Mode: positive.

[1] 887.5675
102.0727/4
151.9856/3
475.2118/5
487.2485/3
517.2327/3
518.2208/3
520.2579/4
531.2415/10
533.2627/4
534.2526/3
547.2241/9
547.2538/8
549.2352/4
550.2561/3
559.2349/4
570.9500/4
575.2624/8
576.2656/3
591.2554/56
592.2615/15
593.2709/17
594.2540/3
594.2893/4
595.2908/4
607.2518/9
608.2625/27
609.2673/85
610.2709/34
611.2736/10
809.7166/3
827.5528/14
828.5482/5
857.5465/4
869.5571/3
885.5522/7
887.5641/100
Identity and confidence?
Ion formula C55H75N4O6+; adduct and structure open. A better scan would help confirm this. RT 11.6 min.

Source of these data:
Sample origin: Atta texana
MS platform: maXis
This injection: material: fungus garden; setting: fungus garden layer A; extract: dichloromethane-methanol (2:1); method: C18 reversed phase LC, maXis Q-TOF, ESI positive
Title: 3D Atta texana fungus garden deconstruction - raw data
Tags: Atta texana, Fungus-growing Atta texana
Repository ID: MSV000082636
